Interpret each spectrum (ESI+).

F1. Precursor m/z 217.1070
55.0545/4 [C4H7+];83.0492/6 [C5H7O+];83.0856/6 [C6H11+];85.0651/5 [C5H9O+];87.0442/4;89.0235/4;89.0599/4;101.0599/5 [C5H9O2+];111.0442/29 [C6H7O2+];127.0757/4 [C7H11O2+ (C3H6O3 lost)];129.0548/7 [C6H9O3+ (C4H8O2 lost)];155.0705/100 [C8H11O3+ (C2H6O2 lost)];173.0812/27 [C8H13O4+ (C2H4O lost)];175.1122/3;199.0966/5 [C10H15O4+ (H2O lost)];199.1119/3;217.1067/71 [C10H17O5+ (precursor)]
Tentatively Lactone G (AA-DEG), O=C1CCCCC(=O)OCCOCCO1 or a related isomer (C10H16O5, [M+H]+). Estimated probability 0.60. Retention time: 219 s.
Ranked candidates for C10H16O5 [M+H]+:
- Lactone G (AA-DEG), O=C1CCCCC(=O)OCCOCCO1 (0.46)
- something else (0.54)

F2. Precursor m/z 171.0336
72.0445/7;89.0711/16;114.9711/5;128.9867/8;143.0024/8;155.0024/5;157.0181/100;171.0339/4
Probably not a sample metabolite as such: calcium adduct ion, CaC7H10NNa+. Estimated probability 0.72. Retention time: 221 s.

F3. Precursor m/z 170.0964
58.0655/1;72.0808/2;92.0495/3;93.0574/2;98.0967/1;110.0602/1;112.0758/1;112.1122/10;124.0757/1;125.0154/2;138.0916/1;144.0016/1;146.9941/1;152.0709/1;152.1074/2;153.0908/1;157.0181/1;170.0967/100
Composition C12H12N+; not identified further. Retention time: 216 s.

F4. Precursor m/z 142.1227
55.0231/1;55.0545/2 [C4H7+ (C4H9NO lost)];60.0447/2 [C2H6NO+ (C6H10 lost)];83.0856/4 [C6H11+ (C2H5NO lost)];84.0808/2 [C5H10N+ (C3H6O lost)];90.9485/1;96.0810/2 [C6H10N+ (C2H6O lost)];113.9638/2;124.0218/2;124.0760/2;124.1122/3 [C8H14N+ (H2O lost)];125.0598/2;130.9822/2;142.1229/100 [C8H16NO+ (precursor)]
Composition C8H16NO+; not identified further. Estimated probability 0.99. Retention time: 219 s.
Ranked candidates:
- Pregabalin, CC(C)CC(CN)CC(=O)O as [M+H-H2O]+ (0.22)
- Tropine, CN1C2CCC1CC(O)C2 as [M+H]+ (0.07)
- 1,2,3,5,6,7,8,8a-octahydroindolizin-1-ol, OC1CCN2CCCCC12 as [M+H]+ (0.07)
- something else (0.64)

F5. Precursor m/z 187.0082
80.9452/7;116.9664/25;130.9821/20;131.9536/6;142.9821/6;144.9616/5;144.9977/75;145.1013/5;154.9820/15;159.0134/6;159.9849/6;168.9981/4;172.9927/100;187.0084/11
Mass differences fit CH4O to 154.9820, C2H2O to 144.9977. Formula: undetermined. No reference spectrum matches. Retention time: 222 s.

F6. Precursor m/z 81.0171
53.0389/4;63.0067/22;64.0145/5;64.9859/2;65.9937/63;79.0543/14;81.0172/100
Mass differences fit H2O to 63.0067. Formula: undetermined. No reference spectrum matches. Retention time: 216 s.

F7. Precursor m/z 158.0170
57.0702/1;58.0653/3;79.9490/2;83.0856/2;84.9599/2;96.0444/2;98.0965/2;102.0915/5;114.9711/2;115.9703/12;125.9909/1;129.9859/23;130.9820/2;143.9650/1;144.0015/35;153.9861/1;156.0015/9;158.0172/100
Reads as metal adduct ion. Estimated probability 0.65. Retention time: 213 s.

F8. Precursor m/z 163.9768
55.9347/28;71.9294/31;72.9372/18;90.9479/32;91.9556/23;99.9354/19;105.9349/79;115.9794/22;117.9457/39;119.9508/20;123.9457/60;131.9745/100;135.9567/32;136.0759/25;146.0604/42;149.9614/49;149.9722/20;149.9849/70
Reads as inorganic or metal-containing ion. Estimated probability 0.80. Retention time: 215 s.

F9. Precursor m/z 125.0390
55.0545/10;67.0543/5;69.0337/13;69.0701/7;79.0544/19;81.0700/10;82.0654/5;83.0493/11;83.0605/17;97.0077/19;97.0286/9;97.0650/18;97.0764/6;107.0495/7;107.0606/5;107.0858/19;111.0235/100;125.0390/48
Mass differences fit C2H4 to 97.0077. Formula: undetermined. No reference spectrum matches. Retention time: 223 s.

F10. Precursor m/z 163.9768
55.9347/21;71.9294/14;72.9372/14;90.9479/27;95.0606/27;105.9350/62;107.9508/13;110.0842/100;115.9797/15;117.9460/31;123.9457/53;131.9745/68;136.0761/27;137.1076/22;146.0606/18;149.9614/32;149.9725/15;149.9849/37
Reads as inorganic or metal-containing ion. Estimated probability 0.80. Retention time: 226 s.

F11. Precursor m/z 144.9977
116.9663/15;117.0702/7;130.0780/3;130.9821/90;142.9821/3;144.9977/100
Reads as inorganic or metal-containing ion. Estimated probability 0.80. Retention time: 222 s.

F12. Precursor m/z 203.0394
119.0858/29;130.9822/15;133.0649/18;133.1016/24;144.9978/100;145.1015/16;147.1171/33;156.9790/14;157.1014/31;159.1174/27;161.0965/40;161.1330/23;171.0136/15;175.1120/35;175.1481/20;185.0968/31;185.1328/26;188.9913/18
Mass differences fit CH4O to 171.0136. Formula: undetermined. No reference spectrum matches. Retention time: 214 s.

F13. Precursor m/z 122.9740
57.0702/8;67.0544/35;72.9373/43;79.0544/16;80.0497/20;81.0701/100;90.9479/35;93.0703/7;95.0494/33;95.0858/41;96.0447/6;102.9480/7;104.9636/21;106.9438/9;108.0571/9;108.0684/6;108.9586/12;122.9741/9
Mass differences fit H2O to 104.9636, CH4O to 90.9479. Formula: undetermined. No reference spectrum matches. Retention time: 225 s.

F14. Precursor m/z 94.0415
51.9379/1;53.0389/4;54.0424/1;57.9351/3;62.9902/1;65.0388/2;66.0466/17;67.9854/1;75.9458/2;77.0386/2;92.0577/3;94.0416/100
Mass differences fit CO to 66.0466. Fragments with one fitting formula: 77.0386 C6H5+, 65.0388 C5H5+, 53.0389 C4H5+. Formula: undetermined. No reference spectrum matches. Retention time: 226 s.

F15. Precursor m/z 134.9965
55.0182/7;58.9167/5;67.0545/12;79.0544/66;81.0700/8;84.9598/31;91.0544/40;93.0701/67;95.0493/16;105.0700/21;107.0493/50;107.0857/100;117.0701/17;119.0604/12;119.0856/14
Fragments with one fitting formula: 55.0182 C3H3O+. Formula: undetermined. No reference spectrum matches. Retention time: 217 s.

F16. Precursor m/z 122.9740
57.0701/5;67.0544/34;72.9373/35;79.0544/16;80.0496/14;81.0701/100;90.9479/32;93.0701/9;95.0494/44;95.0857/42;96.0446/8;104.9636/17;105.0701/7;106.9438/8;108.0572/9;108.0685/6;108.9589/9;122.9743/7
Mass differences fit H2O to 104.9636, CH4O to 90.9479. Formula: undetermined. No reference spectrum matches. Retention time: 214 s.

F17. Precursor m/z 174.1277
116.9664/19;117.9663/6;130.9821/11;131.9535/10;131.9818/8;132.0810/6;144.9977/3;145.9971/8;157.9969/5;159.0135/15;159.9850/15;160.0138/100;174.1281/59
Tentative composition C12H16N+. This ion alone may not settle the call. Much of the strong signal is not assigned to this ion. Retention time: 220 s.

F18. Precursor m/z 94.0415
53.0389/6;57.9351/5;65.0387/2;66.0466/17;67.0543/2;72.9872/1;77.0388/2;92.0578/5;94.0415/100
Mass differences fit CO to 66.0466. Fragments with one fitting formula: 77.0388 C6H5+, 65.0387 C5H5+, 53.0389 C4H5+. Formula: undetermined. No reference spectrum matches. Retention time: 215 s.

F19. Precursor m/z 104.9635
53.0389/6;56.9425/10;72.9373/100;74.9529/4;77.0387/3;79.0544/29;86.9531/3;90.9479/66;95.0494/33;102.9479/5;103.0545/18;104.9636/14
Probably not a sample metabolite as such: iron adduct ion, FeCH5O2+. Estimated probability 0.97. Retention time: 225 s.

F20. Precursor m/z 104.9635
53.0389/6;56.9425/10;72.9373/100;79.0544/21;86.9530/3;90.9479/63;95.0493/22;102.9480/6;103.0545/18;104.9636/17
Probably not a sample metabolite as such: iron adduct ion, FeCH5O2+. Estimated probability 0.97. Retention time: 214 s.

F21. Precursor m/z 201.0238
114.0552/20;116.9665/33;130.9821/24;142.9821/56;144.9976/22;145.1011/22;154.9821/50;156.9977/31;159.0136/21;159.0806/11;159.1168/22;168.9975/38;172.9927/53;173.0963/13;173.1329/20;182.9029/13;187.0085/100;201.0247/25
Mass differences fit C2H4 to 172.9927, CH4O to 168.9975, C2H2O to 159.0136, C2H6O to 154.9821. Formula: undetermined. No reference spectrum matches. Retention time: 216 s.

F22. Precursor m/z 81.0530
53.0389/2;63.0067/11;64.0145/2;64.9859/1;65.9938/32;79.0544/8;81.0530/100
Tentative composition C5H6N+. The selected precursor is its M+1 isotope peak. Retention time: 225 s.

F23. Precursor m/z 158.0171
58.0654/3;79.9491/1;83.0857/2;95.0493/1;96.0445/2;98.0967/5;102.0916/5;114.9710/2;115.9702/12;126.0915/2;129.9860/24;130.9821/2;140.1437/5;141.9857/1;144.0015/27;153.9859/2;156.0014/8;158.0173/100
Reads as metal adduct ion. Estimated probability 0.65. Retention time: 223 s.

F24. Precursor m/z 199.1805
69.0700/4 [C5H9+];74.0966/100 [C4H12N+];83.0857/6 [C6H11+];86.0965/3;100.0759/33 [C5H10NO+ (C6H13N lost)];116.9662/4;138.1279/7 [C9H16N+ (C2H7NO lost)];143.0857/5;144.9979/6;154.1228/5 [C9H16NO+ (C2H7N lost)];157.1012/5;171.1171/5;181.1341/3;184.9693/4;184.9928/12;185.0131/3;199.1807/53 [C11H23N2O+ (precursor)]
Tentatively 3-cyclohexyl-1,1-diethylurea, CCN(CC)C(=O)NC1CCCCC1 or a related isomer (C11H22N2O, [M+H]+). Class: Organic carbonic acids and derivatives. Estimated probability 0.50. Retention time: 224 s.
Ranked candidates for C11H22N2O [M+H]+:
- 3-cyclohexyl-1,1-diethylurea, CCN(CC)C(=O)NC1CCCCC1 (0.28)
- something else (0.72)

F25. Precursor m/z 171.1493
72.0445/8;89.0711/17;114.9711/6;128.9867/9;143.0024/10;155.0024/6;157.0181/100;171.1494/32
Tentative composition C9H19N2O+. Much of the strong signal is not assigned to this ion. Retention time: 213 s.

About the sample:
Instrument: Q Exactive HF
Method: LC-HRMS Q Exactive HF, positive mode
Material: river surface water
Setting: river, Luxembourg monitoring
Extract: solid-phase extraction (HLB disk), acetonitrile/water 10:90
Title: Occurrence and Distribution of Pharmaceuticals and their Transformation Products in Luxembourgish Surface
